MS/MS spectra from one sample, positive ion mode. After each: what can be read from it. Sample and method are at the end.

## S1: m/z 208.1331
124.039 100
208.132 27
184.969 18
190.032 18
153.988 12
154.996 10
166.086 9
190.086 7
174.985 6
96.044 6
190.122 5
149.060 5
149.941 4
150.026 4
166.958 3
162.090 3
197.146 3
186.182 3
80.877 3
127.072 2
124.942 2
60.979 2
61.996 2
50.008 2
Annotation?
Ion formula probably C12H18NO2+. The call may need more than this one scan. Observed at 2.6 min.

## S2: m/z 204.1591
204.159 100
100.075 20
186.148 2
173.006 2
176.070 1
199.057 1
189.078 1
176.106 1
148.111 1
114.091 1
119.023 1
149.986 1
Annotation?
Main product ions: 186.148 C10H20NO2+, 100.075 C5H10NO+. Likely formula C10H21NO3 ([M+H]+, ion C10H22NO3+). Observed at 3.7 min.

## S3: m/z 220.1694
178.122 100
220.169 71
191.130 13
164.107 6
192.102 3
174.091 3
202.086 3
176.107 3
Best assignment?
Mass differences fit C3H6 to 178.122. Fragments: 178.122 C11H16NO+, 164.107 C10H14NO+. Likely formula C14H21NO ([M+H]+, ion C14H22NO+). Observed at 4.0 min.

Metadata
Source given for the study: environmental samples
MS platform: Q Exactive
Preparation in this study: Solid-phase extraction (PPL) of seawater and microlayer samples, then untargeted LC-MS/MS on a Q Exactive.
Setting: seaspray mesocosm
Extract: solid-phase extraction (PPL)
Material: filter
Title: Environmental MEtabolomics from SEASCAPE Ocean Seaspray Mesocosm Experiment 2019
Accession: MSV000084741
